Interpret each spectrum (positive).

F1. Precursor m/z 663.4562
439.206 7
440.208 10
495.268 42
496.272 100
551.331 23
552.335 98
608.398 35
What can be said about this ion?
[M+H]+ of C42H63O4P, probably Tris(2,4-di-tert-butylphenyl)phosphate, CC(C)(C)c1ccc(OP(=O)(Oc2ccc(C(C)(C)C)cc2C(C)(C)C)Oc2ccc(C(C)(C)C)cc2C(C)(C)C)c(C(C)(C)C)c1. Elutes at 32.6 min.

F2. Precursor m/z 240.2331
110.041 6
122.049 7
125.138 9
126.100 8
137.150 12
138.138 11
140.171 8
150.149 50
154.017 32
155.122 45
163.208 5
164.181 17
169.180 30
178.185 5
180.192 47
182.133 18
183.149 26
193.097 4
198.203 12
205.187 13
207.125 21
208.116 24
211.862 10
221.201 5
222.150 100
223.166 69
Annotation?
Ion formula C15H30NO+; adduct and structure open. A better scan would help confirm this. Much of the strong signal is not assigned to this ion. Elutes at 32.6 min.

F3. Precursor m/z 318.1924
97.065 31 C6H9O+
99.044 57 C5H7O2+
101.060 24 C5H9O2+
113.060 21 C6H9O2+
115.076 17 C6H11O2+
118.974 10
122.097 18
123.081 44 C8H11O+
142.913 19
145.164 9
157.086 28 C8H13O3+
164.107 68 C10H14NO+
165.092 11 C10H13O2+
167.108 12 C10H15O2+
176.143 11
180.103 17
193.795 9
204.139 11 C13H18NO+
205.885 10
212.198 9
212.803 11
218.846 11
231.841 9
300.197 100
Which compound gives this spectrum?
Ion formula probably C15H28NO6+. The call may need more than this one scan. Confidence 0.65. Elutes at 32.6 min.

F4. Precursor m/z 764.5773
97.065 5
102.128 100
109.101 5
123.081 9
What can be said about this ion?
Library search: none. Formula: undetermined. Low-mass fragments fit 109.101 C8H13+, 102.128 C6H16N+, 97.065 C6H9O+. Elutes at 32.6 min.

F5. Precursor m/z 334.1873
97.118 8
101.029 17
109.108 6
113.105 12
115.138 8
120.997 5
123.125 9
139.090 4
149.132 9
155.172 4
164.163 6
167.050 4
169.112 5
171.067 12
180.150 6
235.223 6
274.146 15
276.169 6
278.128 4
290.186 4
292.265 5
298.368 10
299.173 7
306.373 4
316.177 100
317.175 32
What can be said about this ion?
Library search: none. Formula: undetermined. Losses from the precursor: H2O to 316.177. Low-mass fragments fit 171.067 C9H7N4+. Elutes at 32.6 min.

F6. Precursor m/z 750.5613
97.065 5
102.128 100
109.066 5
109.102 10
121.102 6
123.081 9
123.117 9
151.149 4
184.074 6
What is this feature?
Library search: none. Formula: undetermined. Low-mass fragments fit 123.117 C9H15+, 123.081 C8H11O+, 121.102 C9H13+, 109.102 C8H13+, 102.128 C6H16N+, 97.065 C6H9O+. Elutes at 32.6 min.

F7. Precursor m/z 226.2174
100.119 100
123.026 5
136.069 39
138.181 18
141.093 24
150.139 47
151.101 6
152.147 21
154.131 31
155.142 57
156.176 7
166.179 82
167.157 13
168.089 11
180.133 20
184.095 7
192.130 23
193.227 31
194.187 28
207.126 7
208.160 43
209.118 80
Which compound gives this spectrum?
Ion formula probably C14H28NO+. A better scan would help confirm this. Much of the strong signal is not assigned to this ion. Elutes at 32.6 min.

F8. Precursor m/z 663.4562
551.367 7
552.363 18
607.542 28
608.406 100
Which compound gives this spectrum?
Ion formula C42H64O4P+; adduct and structure open. A better scan would help confirm this. Much of the strong signal is not assigned to this ion. Elutes at 32.6 min.

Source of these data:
Sample origin: Homo sapiens
MS platform: LTQ Orbitrap Velos
Study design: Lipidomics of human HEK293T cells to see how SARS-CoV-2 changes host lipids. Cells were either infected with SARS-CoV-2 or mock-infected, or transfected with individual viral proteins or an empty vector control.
This injection: strain: HEK293T-ACE2; time: 24 h; material: cells; treatment: SARS-CoV-2 infection (USA-WA1/2020)
Project: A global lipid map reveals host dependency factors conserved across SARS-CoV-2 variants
